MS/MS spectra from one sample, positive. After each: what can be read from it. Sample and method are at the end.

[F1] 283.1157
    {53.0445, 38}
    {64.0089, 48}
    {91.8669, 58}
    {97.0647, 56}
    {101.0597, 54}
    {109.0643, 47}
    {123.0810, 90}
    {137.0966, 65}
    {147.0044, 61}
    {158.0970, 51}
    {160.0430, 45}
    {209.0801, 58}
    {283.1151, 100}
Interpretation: Tentative composition C12H20NaO6+. This scan alone may not settle the call. Eluted at 683 s.

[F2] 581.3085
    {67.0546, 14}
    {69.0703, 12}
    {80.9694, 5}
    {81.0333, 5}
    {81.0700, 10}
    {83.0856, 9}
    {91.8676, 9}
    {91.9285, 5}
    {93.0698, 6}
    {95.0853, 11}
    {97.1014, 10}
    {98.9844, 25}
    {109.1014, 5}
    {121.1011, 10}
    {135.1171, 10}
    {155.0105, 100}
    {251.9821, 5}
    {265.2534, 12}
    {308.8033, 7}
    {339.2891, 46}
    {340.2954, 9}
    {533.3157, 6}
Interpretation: Tentatively the lipid LPI 18:1 (C27H51O12P, [M+H-H2O]+). Confidence 0.53. Eluted at 369 s.
Peaks: 339.2891 C21H39O3+ | 265.2534 C18H33O+ | 155.0105 C3H8O5P+ | 135.1171 C10H15+ | 121.1011 C9H13+ | 109.1014 C8H13+ | 98.9844 H4O4P+ | 97.1014 C7H13+ | 95.0853 C7H11+ | 93.0698 C7H9+ | 83.0856 C6H11+ | 81.0700 C6H9+ | 81.0333 C5H5O+ | 69.0703 C5H9+ | 67.0546 C5H7+

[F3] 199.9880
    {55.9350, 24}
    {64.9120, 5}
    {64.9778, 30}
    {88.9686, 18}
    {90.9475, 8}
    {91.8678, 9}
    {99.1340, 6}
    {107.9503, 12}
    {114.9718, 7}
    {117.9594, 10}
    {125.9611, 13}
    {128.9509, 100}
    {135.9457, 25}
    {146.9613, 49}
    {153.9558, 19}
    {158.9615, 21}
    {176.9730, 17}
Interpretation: Likely inorganic or metal-containing ion. Confidence 0.80. Eluted at 429 s.

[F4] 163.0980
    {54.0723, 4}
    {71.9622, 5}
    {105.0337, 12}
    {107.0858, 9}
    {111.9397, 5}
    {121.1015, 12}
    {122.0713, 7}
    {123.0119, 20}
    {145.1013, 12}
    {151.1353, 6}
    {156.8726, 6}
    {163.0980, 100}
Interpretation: Fragments with one fitting formula: 122.0713 C6H8N3+, 121.1015 C9H13+, 107.0858 C8H11+. No confident formula. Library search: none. Eluted at 580 s.

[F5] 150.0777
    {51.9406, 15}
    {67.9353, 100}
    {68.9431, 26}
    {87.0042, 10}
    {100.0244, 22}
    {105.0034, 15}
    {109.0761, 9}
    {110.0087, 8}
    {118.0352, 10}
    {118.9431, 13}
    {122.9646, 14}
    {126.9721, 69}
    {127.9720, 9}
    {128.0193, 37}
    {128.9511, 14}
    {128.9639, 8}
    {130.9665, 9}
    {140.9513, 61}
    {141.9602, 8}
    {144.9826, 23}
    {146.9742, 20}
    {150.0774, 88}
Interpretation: Likely inorganic or metal-containing ion. Confidence 0.80. Eluted at 716 s.

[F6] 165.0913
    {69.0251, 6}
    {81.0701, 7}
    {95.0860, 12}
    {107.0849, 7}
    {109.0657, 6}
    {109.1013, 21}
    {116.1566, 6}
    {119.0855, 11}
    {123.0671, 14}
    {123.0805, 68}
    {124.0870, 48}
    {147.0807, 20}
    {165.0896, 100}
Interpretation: Mass differences fit H2O to 147.0807, C2H2O to 123.0805, CH2O2 to 119.0855. Fragments with one fitting formula: 124.0870 C6H10N3+, 123.0805 C8H11O+, 119.0855 C9H11+, 109.1013 C8H13+, 95.0860 C7H11+, 81.0701 C6H9+. No confident formula. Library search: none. Eluted at 670 s.

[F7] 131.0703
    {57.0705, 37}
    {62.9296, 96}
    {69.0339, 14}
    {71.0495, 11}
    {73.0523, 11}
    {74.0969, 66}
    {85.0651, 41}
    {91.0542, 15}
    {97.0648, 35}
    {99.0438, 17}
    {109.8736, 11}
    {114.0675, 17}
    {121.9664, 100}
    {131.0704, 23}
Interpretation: Likely formula C6H10O3 ([M+H]+, ion C6H11O3+). Eluted at 687 s.

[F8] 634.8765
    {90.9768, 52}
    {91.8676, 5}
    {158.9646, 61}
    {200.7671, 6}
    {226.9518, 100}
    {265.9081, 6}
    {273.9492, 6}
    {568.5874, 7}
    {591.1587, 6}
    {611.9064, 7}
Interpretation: Likely inorganic or metal-containing ion. Confidence 0.80. Eluted at 710 s.

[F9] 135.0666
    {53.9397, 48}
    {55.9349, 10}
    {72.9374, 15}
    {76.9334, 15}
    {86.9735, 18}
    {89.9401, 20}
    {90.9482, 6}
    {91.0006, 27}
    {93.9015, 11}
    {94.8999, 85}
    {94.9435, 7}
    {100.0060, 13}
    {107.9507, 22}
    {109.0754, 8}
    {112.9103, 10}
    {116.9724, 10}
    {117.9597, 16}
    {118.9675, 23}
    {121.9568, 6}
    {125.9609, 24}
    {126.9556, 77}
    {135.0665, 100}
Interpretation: Likely inorganic or metal-containing ion. This scan alone may not settle the call. Confidence 0.78. Eluted at 717 s.

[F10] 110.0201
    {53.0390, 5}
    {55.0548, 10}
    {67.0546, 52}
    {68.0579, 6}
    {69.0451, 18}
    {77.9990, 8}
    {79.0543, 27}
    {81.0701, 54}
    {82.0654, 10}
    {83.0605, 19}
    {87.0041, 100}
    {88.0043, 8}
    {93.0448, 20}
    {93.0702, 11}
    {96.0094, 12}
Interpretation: No confident formula. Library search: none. Eluted at 520 s.

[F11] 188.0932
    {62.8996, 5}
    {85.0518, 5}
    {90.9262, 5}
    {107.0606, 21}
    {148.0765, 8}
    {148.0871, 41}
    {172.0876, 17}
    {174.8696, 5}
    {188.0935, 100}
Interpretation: Likely formula C9H9N5 ([M+H]+, ion C9H10N5+). Confidence 0.70. Eluted at 707 s.
Peaks: 188.0935 C9H10N5+ (precursor) | 148.0871 C8H10N3+ (loss of CN2) | 107.0606 C6H7N2+ (loss of C3H3N3)
Structure candidates for C9H9N5 [M+H]+, most likely first: Amanozine, Nc1ncnc(Nc2ccccc2)n1, p=0.18 | none of these, p=0.82

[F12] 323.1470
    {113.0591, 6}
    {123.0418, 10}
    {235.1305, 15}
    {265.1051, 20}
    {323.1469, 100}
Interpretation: Likely formula C15H24O6 ([M+Na]+, ion C15H24NaO6+). Confidence 0.70. Eluted at 650 s.
Peaks: 323.1469 C15H24NaO6+ (precursor) | 265.1051 C12H18NaO5+ (loss of C3H6O) | 235.1305 C12H20NaO3+ (loss of C3H4O3) | 123.0418 C5H8NaO2+ | 113.0591 C6H9O2+

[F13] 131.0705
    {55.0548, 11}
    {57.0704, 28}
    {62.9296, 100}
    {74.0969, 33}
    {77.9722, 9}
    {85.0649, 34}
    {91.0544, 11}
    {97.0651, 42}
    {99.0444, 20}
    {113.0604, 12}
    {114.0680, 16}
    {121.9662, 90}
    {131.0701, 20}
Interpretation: Likely formula C6H10O3 ([M+H]+, ion C6H11O3+). Eluted at 655 s.

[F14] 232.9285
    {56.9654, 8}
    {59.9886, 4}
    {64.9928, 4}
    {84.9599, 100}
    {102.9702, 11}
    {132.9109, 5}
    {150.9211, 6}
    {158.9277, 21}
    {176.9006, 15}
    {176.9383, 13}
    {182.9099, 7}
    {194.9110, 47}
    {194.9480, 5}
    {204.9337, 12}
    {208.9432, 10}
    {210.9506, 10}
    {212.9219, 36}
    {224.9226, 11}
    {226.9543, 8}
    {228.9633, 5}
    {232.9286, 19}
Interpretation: Likely inorganic or metal-containing ion. Confidence 0.80. Eluted at 719 s.

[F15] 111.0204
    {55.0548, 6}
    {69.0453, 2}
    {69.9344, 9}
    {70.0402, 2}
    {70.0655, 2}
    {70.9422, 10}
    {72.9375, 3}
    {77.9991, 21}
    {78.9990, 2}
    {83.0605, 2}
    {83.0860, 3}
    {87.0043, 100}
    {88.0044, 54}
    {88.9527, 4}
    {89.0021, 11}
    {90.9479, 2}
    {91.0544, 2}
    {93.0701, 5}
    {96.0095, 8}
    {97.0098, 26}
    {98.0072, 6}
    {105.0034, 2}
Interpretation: No confident formula. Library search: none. Eluted at 414 s.

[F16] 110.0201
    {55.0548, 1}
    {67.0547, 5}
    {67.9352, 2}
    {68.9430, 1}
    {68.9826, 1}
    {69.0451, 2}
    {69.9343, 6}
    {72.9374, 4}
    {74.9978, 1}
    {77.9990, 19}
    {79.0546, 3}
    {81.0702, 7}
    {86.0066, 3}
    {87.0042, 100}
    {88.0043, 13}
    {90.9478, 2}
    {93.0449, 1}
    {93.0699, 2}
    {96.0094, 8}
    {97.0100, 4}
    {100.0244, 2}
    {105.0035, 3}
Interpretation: No confident formula. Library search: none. Eluted at 384 s.

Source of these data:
Organism or sample type: Pseudomonas psychrophila
Mass spectrometer: Q Exactive
Preparation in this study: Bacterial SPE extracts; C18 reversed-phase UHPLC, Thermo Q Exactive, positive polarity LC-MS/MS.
Method: C18 RP, positive, Q Exactive
Title: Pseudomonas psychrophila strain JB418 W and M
